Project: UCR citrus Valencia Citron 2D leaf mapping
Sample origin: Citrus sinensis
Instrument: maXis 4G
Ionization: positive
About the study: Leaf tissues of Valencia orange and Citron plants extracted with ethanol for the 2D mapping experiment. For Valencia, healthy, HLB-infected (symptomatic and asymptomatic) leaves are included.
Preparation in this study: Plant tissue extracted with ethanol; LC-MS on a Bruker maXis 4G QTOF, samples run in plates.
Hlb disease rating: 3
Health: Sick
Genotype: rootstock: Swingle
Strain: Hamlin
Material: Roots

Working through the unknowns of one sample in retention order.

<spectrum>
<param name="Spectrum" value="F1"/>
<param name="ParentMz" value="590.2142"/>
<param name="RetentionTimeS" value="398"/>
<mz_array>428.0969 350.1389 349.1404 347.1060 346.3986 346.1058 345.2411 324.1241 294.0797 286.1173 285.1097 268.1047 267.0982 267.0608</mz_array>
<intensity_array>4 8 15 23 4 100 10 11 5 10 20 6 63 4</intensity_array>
<ann>"" "" "" "" "" "" "" "C19H18NO4+" "" "" "" "" "C15H16NaO3+" "C14H12NaO4+"</ann>
</spectrum>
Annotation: Ion formula probably C34H33NNaO7+.

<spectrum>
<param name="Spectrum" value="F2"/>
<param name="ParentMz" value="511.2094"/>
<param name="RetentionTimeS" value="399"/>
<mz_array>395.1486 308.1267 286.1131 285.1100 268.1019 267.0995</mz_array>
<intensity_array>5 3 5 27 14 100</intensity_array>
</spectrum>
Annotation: Ion formula probably C30H32NaO6+.

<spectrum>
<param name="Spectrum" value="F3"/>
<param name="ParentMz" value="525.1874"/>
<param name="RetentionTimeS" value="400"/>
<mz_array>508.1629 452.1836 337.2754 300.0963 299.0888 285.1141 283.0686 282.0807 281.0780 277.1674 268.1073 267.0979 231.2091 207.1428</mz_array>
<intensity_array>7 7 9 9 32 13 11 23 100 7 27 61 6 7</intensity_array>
<ann>"" "" "" "" "" "C17H17O4+" "" "" "" "" "" "C15H16NaO3+" "" ""</ann>
</spectrum>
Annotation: C30H30NaO7+; most likely C30H30O7 as [M+Na]+. No structure assigned. A better scan would help confirm this.

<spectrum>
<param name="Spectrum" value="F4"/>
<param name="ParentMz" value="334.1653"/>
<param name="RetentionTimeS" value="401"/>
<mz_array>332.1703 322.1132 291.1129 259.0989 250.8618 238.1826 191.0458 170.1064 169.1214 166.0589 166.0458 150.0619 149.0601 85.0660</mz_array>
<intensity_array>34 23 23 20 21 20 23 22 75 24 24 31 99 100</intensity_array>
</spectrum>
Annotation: Ion formula probably C18H24NO5+. Much of the strong signal is not assigned to this ion.

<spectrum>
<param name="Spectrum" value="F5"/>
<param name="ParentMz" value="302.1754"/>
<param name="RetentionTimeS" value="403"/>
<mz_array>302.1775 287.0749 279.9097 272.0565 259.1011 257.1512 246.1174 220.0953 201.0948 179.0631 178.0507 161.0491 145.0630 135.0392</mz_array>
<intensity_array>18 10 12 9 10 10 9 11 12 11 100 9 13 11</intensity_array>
<ann>"C18H24NO3+ (precursor)" "" "" "" "" "C17H21O2+ (CH3NO lost)" "" "C12H14NO3+ (C6H10 lost)" "" "" "C9H8NO3+ (C9H16 lost)" "" "" ""</ann>
</spectrum>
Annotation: Ion formula probably C18H24NO3+.

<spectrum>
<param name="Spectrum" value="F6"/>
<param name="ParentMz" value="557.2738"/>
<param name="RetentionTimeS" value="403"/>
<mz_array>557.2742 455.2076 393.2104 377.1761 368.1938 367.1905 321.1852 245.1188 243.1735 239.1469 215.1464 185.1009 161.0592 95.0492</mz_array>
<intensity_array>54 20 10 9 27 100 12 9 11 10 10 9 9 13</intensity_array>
<ann>"C31H41O9+ (precursor)" "C26H31O7+ (C5H10O2 lost)" "C18H33O9+ (C13H8 lost)" "C24H25O4+ (C7H16O5 lost)" "" "C23H27O4+ (C8H14O5 lost)" "C22H25O2+" "C15H17O3+" "C17H23O+" "C10H23O6+" "" "" "C10H9O2+" "C6H7O+"</ann>
</spectrum>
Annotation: Ion formula probably C31H41O9+.

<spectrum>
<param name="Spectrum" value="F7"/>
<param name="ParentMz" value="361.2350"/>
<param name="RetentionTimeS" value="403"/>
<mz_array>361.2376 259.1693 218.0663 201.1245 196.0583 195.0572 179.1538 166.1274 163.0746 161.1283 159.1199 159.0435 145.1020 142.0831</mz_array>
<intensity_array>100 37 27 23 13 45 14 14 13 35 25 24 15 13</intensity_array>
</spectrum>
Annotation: Ion formula probably C20H34NaO4+. A better scan would help confirm this. Much of the strong signal is not assigned to this ion.

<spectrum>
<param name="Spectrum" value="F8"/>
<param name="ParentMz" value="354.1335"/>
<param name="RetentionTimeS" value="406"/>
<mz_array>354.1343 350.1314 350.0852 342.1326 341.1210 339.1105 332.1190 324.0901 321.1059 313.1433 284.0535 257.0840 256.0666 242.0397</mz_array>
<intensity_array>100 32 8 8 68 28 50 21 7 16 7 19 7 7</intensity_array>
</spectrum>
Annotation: Ion formula probably C20H20NO5+. A better scan would help confirm this. Much of the strong signal is not assigned to this ion.

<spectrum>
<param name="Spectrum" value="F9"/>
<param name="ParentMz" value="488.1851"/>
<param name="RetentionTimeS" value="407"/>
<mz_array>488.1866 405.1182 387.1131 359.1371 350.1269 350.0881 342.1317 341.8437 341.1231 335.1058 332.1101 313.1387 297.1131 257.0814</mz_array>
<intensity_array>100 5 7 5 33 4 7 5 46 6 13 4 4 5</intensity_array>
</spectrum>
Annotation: Candidate ion formulas, none certain: C24H30N3O6S+ (86% of fragment height).

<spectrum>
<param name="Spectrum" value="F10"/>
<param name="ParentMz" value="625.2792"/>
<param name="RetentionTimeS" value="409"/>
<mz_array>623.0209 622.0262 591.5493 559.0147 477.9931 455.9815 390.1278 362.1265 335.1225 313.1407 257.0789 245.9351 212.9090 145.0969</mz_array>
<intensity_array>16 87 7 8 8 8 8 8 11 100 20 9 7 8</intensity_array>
<ann>"" "" "" "" "" "" "" "" "" "C19H21O4+" "C15H13O4+" "" "" ""</ann>
</spectrum>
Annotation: Ion formula C38H41O8+; adduct and structure open. A better scan would help confirm this.

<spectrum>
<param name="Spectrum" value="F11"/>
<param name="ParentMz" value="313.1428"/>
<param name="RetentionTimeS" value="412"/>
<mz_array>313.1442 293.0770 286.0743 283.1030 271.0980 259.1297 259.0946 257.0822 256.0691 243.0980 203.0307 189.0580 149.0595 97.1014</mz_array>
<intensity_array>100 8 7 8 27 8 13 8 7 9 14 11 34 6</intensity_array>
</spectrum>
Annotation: C19H21O4+; most likely C19H20O4 as [M+H]+. No structure assigned.

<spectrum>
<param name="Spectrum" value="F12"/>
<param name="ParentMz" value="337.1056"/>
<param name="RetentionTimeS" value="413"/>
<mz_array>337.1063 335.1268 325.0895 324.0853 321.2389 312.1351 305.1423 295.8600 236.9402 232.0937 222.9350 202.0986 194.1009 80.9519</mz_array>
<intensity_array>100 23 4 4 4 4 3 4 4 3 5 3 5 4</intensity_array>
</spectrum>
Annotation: Ion formula probably C20H17O5+. A better scan would help confirm this.

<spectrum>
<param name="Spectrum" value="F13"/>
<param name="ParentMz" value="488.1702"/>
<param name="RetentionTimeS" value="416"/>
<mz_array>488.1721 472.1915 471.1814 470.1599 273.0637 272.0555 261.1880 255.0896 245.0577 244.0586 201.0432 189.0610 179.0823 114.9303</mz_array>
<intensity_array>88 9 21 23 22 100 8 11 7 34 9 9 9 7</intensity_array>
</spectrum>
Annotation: Candidate ion formulas, none certain: C20H30N3O9S+ (72% of fragment height). Precursor loses H2O to 470.1599.

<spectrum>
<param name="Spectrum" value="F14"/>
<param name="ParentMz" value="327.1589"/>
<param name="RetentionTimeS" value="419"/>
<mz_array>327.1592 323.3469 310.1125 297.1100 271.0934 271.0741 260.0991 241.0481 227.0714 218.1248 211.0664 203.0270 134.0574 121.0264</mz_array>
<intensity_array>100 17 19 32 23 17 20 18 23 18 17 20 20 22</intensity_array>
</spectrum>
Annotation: Ion formula probably C20H23O4+.

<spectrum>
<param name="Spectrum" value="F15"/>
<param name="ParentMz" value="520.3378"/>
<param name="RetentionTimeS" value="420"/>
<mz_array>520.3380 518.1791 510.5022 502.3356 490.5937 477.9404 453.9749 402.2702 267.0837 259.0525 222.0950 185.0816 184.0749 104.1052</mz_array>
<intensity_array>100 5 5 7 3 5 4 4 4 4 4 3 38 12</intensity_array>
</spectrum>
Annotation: Tentatively the lipid LPC 18:2 (C26H50NO7P, [M+H]+).

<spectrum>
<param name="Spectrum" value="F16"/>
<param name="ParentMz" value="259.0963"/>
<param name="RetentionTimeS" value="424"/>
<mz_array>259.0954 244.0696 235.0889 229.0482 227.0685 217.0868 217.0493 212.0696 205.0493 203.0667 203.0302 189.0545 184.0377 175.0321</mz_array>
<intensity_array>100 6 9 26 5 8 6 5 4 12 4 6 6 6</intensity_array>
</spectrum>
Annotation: C15H15O4+; most likely C15H14O4 as [M+H]+. No structure assigned.

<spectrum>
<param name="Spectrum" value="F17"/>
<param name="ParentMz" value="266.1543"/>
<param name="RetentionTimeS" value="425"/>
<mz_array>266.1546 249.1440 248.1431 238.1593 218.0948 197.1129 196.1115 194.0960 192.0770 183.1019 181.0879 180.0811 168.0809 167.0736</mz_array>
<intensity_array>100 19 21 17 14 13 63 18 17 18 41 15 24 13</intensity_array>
<ann>"C18H20NO+ (precursor)" "" "C18H18N+ (H2O lost)" "C17H20N+ (CO lost)" "C16H12N+ (C2H8O lost)" "" "C14H14N+ (C4H6O lost)" "C14H12N+ (C4H8O lost)" "" "" "" "C13H10N+ (C5H10O lost)" "C12H10N+ (C6H10O lost)" ""</ann>
</spectrum>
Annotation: C18H20NO+; most likely C18H19NO as [M+H]+. No structure assigned. A better scan would help confirm this.

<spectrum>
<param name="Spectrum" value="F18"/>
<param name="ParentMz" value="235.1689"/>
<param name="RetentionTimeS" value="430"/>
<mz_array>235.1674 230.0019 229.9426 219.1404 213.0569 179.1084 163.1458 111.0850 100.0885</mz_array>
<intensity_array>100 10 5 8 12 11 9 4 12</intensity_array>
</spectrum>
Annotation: Ion formula probably C15H23O2+. A better scan would help confirm this.

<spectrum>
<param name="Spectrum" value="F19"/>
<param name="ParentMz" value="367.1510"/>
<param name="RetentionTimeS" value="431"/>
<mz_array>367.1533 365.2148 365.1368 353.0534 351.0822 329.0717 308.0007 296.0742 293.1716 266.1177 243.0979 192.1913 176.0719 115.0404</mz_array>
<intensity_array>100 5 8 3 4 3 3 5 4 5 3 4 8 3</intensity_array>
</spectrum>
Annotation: Ion formula probably C20H24NaO5+. A better scan would help confirm this.

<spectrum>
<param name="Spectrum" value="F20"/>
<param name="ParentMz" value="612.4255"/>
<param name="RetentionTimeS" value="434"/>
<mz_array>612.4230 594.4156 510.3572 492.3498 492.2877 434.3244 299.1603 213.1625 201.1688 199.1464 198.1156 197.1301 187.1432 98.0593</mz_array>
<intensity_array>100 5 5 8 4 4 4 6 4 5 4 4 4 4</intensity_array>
<ann>"C37H58NO6+ (precursor)" "C37H56NO5+ (H2O lost)" "C32H48NO4+ (C5H10O2 lost)" "C32H46NO3+ (C5H12O3 lost)" "" "C26H44NO4+ (C11H14O2 lost)" "" "C16H21+" "" "C15H19+" "" "" "" "C5H8NO+"</ann>
</spectrum>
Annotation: Ion formula probably C37H58NO6+.

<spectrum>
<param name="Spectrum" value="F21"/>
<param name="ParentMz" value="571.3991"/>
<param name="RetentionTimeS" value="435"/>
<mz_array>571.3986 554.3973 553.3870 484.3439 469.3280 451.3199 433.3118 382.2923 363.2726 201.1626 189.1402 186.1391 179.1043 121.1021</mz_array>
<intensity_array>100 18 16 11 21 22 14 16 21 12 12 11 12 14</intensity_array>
<ann>"C35H55O6+ (precursor)" "" "C35H53O5+ (H2O lost)" "" "C30H45O4+ (C5H10O2 lost)" "C30H43O3+ (C5H12O3 lost)" "" "" "C19H39O6+" "C15H21+" "" "" "" "C9H13+"</ann>
</spectrum>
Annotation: Ion formula probably C35H55O6+.

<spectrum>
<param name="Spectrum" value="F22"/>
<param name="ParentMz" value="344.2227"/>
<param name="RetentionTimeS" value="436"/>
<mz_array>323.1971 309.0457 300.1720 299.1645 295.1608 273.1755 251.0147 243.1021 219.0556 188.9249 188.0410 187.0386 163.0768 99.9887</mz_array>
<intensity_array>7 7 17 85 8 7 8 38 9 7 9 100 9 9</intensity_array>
<ann>"" "" "" "C19H23O3+ (C2H7N lost)" "" "" "" "C15H15O3+ (C6H15N lost)" "" "" "" "C11H7O3+ (C10H23N lost)" "" ""</ann>
</spectrum>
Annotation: Ion formula probably C21H30NO3+.

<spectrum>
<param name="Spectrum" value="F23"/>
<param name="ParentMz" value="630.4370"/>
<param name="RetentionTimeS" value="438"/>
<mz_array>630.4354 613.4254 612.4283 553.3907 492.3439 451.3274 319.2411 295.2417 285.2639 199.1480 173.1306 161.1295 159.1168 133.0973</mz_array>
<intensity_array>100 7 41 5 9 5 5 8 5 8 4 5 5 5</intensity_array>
<ann>"C37H60NO7+ (precursor)" "" "C37H58NO6+ (H2O lost)" "C35H53O5+ (C2H7NO2 lost)" "" "" "C24H31+" "C22H31+" "" "C15H19+" "" "" "C12H15+" ""</ann>
</spectrum>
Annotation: Ion formula probably C37H60NO7+. This ion alone may not settle the call.

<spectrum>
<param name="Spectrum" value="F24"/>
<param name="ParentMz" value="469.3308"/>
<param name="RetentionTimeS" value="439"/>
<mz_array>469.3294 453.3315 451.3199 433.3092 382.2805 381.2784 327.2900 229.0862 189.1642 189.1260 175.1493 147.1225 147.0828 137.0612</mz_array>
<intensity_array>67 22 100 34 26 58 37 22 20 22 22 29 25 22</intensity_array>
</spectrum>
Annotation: Ion formula C30H45O4+; adduct and structure open. Much of the strong signal is not assigned to this ion.

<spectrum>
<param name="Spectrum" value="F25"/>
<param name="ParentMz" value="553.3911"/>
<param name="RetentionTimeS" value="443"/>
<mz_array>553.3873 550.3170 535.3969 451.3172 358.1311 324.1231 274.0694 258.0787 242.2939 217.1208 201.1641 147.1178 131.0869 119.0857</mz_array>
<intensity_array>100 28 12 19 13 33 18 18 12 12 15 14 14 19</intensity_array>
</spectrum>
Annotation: Ion formula probably C35H53O5+. A better scan would help confirm this.

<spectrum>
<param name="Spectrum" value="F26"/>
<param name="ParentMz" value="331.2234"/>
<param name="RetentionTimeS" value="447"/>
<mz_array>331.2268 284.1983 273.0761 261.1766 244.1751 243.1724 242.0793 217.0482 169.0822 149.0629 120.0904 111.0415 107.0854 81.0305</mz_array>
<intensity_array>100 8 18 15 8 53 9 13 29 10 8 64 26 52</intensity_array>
<ann>"C19H32NaO3+ (precursor)" "" "" "" "" "" "" "" "C7H14NaO3+ (C12H18 lost)" "" "" "C4H8NaO2+" "C8H11+" "C3H6NaO+"</ann>
</spectrum>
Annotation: Ion formula probably C19H32NaO3+. Likely class: Prenol lipids. A better scan would help confirm this.
Chance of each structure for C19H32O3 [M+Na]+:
  CC1=CC2C(CC1OC(=O)C(C)C)C(C)CCC2C(C)(C)O: 0.14
  none of these: 0.86

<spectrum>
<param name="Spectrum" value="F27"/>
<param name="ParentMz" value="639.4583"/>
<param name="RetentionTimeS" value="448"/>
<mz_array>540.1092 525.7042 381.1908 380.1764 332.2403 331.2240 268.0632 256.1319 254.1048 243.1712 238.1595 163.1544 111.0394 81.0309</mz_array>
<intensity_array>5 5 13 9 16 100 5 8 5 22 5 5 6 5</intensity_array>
<ann>"" "" "" "" "" "" "" "" "" "C15H24NaO+" "" "" "" "C3H6NaO+"</ann>
</spectrum>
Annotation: Ion formula probably C38H64NaO6+. This ion alone may not settle the call.

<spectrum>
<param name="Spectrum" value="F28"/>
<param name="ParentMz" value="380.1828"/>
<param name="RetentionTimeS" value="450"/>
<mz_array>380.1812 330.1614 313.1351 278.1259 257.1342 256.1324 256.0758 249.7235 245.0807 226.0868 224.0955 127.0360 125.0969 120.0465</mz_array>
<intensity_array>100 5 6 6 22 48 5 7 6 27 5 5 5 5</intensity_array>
<ann>"C21H27NNaO4+ (precursor)" "" "" "" "" "" "" "" "C14H13O4+ (C7H14NNa lost)" "C14H12NO2+ (C7H15NaO2 lost)" "" "C4H8NaO3+" "C8H13O+" ""</ann>
</spectrum>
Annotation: Ion formula probably C21H27NNaO4+. A better scan would help confirm this.

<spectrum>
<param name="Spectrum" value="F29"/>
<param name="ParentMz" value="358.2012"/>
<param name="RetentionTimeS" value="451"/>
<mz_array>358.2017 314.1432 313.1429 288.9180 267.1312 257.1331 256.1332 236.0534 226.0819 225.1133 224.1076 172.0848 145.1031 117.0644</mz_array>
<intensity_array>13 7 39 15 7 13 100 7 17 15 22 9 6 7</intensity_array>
<ann>"C21H28NO4+ (precursor)" "" "C19H21O4+ (C2H7N lost)" "" "" "C20H17+ (CH11NO4 lost)" "C16H18NO2+ (C5H10O2 lost)" "" "" "C12H17O4+ (C9H11N lost)" "C15H14NO+ (C6H14O3 lost)" "" "" ""</ann>
</spectrum>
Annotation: Ion formula probably C21H28NO4+.
